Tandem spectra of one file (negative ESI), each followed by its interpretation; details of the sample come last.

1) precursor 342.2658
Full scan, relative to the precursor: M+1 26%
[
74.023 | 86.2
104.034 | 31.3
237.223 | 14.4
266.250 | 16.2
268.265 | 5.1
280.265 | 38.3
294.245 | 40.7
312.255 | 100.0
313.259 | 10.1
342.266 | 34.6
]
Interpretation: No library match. No formula scored well. Precursor loses CH2O to 312.255. Low-mass fragments fit 104.034 C3H6NO3-, 74.023 C2H4NO2-. Often a marker: 74.023 (glycinate); isomers are possible. RT 13.3 min. Collision energy 30.

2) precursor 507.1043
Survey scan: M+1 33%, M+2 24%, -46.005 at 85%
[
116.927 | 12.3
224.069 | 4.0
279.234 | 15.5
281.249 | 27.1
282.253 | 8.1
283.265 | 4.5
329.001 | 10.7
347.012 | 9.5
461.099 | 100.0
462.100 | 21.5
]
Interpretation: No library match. Candidate ion formulas, none certain: C22H23N2O10S- 0.21; C25H19N2O10- 0.20. Precursor loses CH2O2 to 461.099. RT 13.4 min. Collision energy 30.

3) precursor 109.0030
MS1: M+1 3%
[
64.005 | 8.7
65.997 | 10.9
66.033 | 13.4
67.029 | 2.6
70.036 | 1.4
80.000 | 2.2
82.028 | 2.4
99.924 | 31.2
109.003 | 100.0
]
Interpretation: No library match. No formula scored well. Precursor loses HNCO to 65.997. RT 13.3 min. Collision energy 30.

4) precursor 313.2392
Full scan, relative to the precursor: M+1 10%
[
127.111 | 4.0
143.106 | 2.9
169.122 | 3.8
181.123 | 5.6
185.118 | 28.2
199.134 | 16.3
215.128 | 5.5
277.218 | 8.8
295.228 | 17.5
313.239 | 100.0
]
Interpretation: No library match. Candidate ion formulas, none certain: C18H33O4- 0.87. The first would be C18H34O4 as [M-H]-. Under C18H33O4-: fragment formulas: 295.228 C18H31O3-, 215.128 C11H19O4-, 199.134 C11H19O3-, 185.118 C10H17O3-, 181.123 C11H17O2-, 169.122 C10H17O2-, 143.106 C8H15O2-, 127.111 C8H15O-. Precursor loses H2O to 295.228, 2 H2O to 277.218. RT 13.4 min. Collision energy 30.

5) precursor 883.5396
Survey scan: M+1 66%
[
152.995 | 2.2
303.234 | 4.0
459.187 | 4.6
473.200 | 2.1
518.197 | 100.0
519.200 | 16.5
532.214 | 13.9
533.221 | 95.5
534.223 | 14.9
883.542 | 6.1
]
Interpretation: Best ion formula, uncertain: C55H71N4O6-. Likely class: Tetrapyrroles and derivatives. Confidence 0.50. RT 13.3 min. Collision energy 30.
Chance of each structure for C55H72N4O6 [M-H]-: Pheophytin-b, C=Cc1c(C)c2cc3nc(c4c5[nH]c(cc6nc(cc1[nH]2)C(C=O)=C6CC)c(C)c5C(=O)C4C(=O)OC)C(CCC(=O)OCC=C(C)CCCC(C)CCCC(C)CCCC(C)C)C3C 0.30 | C=CC1=C(C=O)c2cc3[nH]c(c4c5[nH]c(cc6nc(cc1n2)C(C)=C6CC)c(C)c5C(O)=C4C(=O)OC)C(CCC(=O)OCC=C(C)CCCC(C)CCCC(C)CCCC(C)C)C3C 0.04 | CC=C1C2=CC3=NC4=C(C5=NC(=CC6=NC(=CC(=N2)C1C)C(C(C)=O)=C6C)C(C)C5CCC(=O)OCC=C(C)CCCC(C)CCCC(C)CCCC(C)C)C(C(=O)OC)C(=O)C4=C3C 0.04 | none of these 0.62
Peak formulas, by exact mass: 532.214: C33H30N3O4- | 518.197: C33H28NO5-

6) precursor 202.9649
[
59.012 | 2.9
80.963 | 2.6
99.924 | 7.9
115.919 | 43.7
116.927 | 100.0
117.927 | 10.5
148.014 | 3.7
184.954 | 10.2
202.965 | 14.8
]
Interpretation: Likely inorganic or metal-containing ion. Confidence 0.80. RT 13.4 min. Collision energy 30.

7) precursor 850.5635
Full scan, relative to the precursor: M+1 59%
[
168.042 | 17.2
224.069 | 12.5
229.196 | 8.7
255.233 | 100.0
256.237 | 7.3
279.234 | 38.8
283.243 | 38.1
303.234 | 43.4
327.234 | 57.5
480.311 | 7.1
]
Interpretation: The ion is C47H81NO10P-. This scan alone may not settle the call. Confidence 0.96. RT 13.3 min. Collision energy 30.
Peak formulas, by exact mass: 283.243: C21H31- | 229.196: C17H25-

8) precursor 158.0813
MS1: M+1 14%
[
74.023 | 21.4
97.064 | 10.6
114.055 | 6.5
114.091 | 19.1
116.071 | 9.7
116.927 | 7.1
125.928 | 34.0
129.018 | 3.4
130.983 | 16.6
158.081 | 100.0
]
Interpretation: Best ion formula, uncertain: C7H12NO3-. Confidence 0.50. RT 13.4 min. Collision energy 30.
Peak formulas, by exact mass: 158.081: precursor | 116.071: C5H10NO2- (loss of C2H2O) | 114.091: C6H12NO- (loss of CO2) | 114.055: C5H8NO2- (loss of C2H4O) | 97.064: C6H9O- (loss of CH3NO2) | 74.023: C2H4NO2- (loss of C5H8O)

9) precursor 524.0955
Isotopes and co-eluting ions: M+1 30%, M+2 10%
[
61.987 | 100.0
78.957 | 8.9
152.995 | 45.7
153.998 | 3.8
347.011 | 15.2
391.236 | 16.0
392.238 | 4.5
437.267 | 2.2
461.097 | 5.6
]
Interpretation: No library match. Candidate ion formulas, none certain: C22H23NO12P- 0.23. RT 13.3 min. Collision energy 30.

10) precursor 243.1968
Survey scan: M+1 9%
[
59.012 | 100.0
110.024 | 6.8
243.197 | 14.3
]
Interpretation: [M-H]- of C14H28O3; a weak lead is hydroxytetradecanoate, CCCCCCCCCCCC(O)CC(=O)O or something close to it. This scan alone may not settle the call. Confidence 0.57. RT 13.3 min. Collision energy 30.
Chance of each structure for C14H28O3 [M-H]-: hydroxytetradecanoate, CCCCCCCCCCCC(O)CC(=O)O 0.57 | none of these 0.43
Peak formulas, by exact mass: 59.012: C2H3O2-

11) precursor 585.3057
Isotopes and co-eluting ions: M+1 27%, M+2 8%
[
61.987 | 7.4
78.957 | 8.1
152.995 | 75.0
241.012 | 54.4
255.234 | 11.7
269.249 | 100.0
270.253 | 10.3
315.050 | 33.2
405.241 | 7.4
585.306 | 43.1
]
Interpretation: The ion is C26H50O12P-. RT 13.4 min. Collision energy 30.

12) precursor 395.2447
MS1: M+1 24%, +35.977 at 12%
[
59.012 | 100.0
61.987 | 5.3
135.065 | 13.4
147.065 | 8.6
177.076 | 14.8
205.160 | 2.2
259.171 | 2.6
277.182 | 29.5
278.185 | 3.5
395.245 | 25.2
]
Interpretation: Likely CC(C)(C)c1cc(CCC(=O)OCC(CO)(CO)CO)cc(C(C)(C)C)c1O (C22H36O6, [M-H]-). Confidence 0.73. RT 13.2 min. Collision energy 30.
Chance of each structure for C22H36O6 [M-H]-: CC(C)(C)c1cc(CCC(=O)OCC(CO)(CO)CO)cc(C(C)(C)C)c1O 0.73 | CCCCc1cc(CCC(=O)OCC(CO)(CO)CO)cc(CCCC)c1O 0.03 | none of these 0.24
Peak formulas, by exact mass: 177.076: C7H13O5- (piece *CC(=O)OCC(CO)(CO)CO) | 147.065: C6H11O4- | 135.065: C5H11O4- (piece *OCC(CO)(CO)CO) | 59.012: C2H3O2- acetate or sugar cross-ring ion

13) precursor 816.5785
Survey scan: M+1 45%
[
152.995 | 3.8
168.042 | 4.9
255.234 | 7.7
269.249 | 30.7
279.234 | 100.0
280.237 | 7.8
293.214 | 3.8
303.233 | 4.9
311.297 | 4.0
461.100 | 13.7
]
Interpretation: Best ion formula, uncertain: C44H83NO10P-. Confidence 0.53. RT 13.3 min. Collision energy 30.
Peak formulas, by exact mass: 303.233: C20H31O2- | 269.249: C17H33O2-

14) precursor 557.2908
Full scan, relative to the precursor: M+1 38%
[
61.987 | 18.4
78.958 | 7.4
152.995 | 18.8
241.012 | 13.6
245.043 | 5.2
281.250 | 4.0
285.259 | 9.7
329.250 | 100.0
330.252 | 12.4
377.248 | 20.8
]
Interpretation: The ion is C28H46O9P-. This scan alone may not settle the call. RT 13.3 min. Collision energy 30.

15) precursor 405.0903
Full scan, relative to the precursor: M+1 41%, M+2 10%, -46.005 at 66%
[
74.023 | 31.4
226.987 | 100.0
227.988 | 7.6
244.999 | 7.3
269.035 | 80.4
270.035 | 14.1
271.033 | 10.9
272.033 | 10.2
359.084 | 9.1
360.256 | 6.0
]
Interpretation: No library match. No formula scored well. Low-mass fragments fit 74.023 C2H4NO2-. Often a marker: 74.023 (glycinate); isomers are possible. RT 13.4 min. Collision energy 30.

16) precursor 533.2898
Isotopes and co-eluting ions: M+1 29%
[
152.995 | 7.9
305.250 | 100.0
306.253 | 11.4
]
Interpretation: Best ion formula, uncertain: C26H46O9P-. RT 13.3 min. Collision energy 30.

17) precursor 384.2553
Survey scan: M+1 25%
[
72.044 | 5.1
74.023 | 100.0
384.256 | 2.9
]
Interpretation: Probably FA 22:6 amide of glycine, C24H35NO3, as [M-H]-. Confidence 0.78. RT 13.4 min. Collision energy 30.
Peak formulas, by exact mass: 74.023: C2H4NO2- | 72.044: C3H6NO-

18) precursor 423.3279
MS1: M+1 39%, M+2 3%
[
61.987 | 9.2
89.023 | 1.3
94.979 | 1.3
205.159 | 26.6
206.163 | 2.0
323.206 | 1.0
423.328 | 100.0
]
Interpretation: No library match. Candidate ion formulas, none certain: C23H43N4O3- 0.10. RT 13.3 min. Collision energy 30.

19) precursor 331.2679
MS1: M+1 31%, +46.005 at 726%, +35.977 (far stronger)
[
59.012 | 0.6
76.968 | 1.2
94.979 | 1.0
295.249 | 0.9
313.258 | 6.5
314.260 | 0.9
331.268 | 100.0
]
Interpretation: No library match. Candidate ion formulas, none certain: C16H35N4O3- 0.60. The first would be C16H36N4O3 as [M-H]-. Under C16H35N4O3-: assigned ions: 313.258 C16H33N4O2-, 295.249 C16H31N4O-. Precursor loses H2O to 313.258. RT 13.4 min. Collision energy 30.

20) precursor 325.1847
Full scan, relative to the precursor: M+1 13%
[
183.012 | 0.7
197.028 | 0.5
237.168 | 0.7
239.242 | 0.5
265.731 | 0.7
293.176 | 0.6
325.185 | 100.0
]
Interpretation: C18H29O3S-; most likely C18H30O3S as [M-H]-. No structure assigned. This scan alone may not settle the call. Confidence 0.79. RT 13.2 min. Collision energy 30.
Chance of each structure for C18H30O3S [M-H]-: 2-dodecylbenzenesulfonic acid, CCCCCCCCCCCCc1ccccc1S(=O)(=O)O 0.10 | Dodecylbenzenesulfonic acid, CCCCCCCCCCCCc1ccc(S(=O)(=O)O)cc1 0.10 | 4-dodecan-3-ylbenzenesulfonic acid, CCCCCCCCCC(CC)c1ccc(S(=O)(=O)O)cc1 0.03 | 3-dodecylbenzenesulfonic acid, CCCCCCCCCCCCc1cccc(S(=O)(=O)O)c1 0.03 | none of these 0.74
Peak formulas, by exact mass: 237.168: C15H25S- (loss of C3H4O3) | 197.028: C9H9O3S- | 183.012: C8H7O3S-

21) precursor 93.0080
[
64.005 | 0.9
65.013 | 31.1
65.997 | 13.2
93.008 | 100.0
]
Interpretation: C4HN2O-; most likely C4H2N2O as [M-H]-. No structure assigned. This scan alone may not settle the call. Confidence 0.92. The spectrum may be mixed. RT 13.3 min. Collision energy 30.
Chance of each structure for C4H2N2O [M-H]-: 2-(hydroxymethylidene)propanedinitrile, N#CC(C#N)=CO 0.46 | none of these 0.54
Peak formulas, by exact mass: 93.008: precursor | 65.997: C3NO- (loss of HCN) | 65.013: C3HN2- (loss of CO)

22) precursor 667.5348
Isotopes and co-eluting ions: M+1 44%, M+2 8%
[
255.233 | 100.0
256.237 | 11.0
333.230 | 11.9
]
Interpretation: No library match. Candidate ion formulas, none certain: C35H76N2O7P- 0.18. RT 13.3 min. Collision energy 30.

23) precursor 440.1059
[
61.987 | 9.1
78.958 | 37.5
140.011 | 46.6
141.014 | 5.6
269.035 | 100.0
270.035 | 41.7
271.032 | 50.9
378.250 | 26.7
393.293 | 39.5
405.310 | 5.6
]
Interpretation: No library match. Candidate ion formulas, none certain: C14H23N3O11P- 0.24. RT 13.4 min. Collision energy 30.

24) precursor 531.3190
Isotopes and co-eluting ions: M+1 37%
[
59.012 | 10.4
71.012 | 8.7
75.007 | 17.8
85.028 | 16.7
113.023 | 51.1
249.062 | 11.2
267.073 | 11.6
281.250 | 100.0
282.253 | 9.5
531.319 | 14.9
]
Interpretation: C27H47O10-; most likely C27H48O10 as [M-H]-. No structure assigned. RT 13.4 min. Collision energy 30.

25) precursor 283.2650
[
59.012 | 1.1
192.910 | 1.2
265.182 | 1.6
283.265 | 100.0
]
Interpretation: Best ion formula, uncertain: C18H35O2-. Possibly formed in the source. RT 13.4 min. Collision energy 30.

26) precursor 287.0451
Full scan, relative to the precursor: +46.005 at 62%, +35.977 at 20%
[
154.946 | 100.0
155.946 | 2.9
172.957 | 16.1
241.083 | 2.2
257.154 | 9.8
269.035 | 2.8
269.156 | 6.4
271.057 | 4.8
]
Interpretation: Likely inorganic or metal-containing ion. Confidence 0.80. RT 13.3 min. Collision energy 30.

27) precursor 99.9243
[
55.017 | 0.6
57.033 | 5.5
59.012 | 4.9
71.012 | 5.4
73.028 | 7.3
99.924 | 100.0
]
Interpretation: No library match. No formula scored well. RT 13.2 min. Collision energy 30.

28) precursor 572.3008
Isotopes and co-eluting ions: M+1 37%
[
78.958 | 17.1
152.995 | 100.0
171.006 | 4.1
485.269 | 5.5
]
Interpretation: Tentatively the lipid LPS 22:4 (C28H48NO9P, [M-H]-). Confidence 0.57. RT 13.4 min. Collision energy 30.
Peak formulas, by exact mass: 152.995: C3H6O5P- | 78.958: O3P-

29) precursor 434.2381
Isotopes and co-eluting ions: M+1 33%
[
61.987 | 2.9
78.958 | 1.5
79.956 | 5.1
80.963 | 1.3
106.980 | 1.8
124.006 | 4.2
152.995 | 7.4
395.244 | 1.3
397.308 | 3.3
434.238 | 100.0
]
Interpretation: Best ion formula, uncertain: C21H38O7P-. The selected precursor is its M+1 isotope peak. RT 13.3 min. Collision energy 30.

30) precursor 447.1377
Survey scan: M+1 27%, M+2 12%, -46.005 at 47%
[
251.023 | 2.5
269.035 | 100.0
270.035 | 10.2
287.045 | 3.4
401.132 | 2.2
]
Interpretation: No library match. Candidate ion formulas, none certain: C25H23N2O4S- 0.41; C16H23N4O11- 0.13; C22H27N2O4S2- 0.08. RT 13.4 min. Collision energy 30.

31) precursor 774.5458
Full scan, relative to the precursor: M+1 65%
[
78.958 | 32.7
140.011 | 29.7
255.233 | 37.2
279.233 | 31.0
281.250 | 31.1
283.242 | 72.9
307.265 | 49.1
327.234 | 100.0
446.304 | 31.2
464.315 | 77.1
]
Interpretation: C45H77NO7P-; most likely C45H78NO7P as [M-H]-. No structure assigned. Likely class: Glycerophospholipids. Confidence 0.84. RT 13.4 min. Collision energy 30.
Peak formulas, by exact mass: 283.242: C21H31- | 279.233: C18H31O2- | 255.233: C16H31O2- | 140.011: C2H7NO4P- | 78.958: O3P-

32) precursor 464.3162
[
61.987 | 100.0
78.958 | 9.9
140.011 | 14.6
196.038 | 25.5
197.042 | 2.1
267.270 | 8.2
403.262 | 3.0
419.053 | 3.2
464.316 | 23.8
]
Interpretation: Best ion formula, uncertain: C23H47NO6P-. Confidence 0.63. The spectrum may be mixed. RT 13.3 min. Collision energy 30.
Peak formulas, by exact mass: 464.316: precursor | 140.011: C2H7NO4P- | 78.958: O3P-

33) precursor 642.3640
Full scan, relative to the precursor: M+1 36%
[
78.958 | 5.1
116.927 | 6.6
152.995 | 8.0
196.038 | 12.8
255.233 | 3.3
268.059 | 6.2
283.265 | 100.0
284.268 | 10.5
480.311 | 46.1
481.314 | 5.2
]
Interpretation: C29H57NO12P-; most likely C29H58NO12P as [M-H]-. No structure assigned. RT 13.4 min. Collision energy 30.

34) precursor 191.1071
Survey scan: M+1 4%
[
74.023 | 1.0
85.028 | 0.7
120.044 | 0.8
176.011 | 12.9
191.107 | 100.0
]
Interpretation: Best ion formula, uncertain: C12H15O2-. RT 13.4 min. Collision energy 30.

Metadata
Sample origin: Mus musculus
Instrument: Thermo Q Exactive Orbitrap
Study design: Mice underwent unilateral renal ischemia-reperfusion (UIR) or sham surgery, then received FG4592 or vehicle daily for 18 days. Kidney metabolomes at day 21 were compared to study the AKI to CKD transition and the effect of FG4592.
Sample metadata: method: negative mode; material: kidney; time: day 21 after surgery; treatment: unilateral ischemia-reperfusion (UIR); strain: C57BL/6
Data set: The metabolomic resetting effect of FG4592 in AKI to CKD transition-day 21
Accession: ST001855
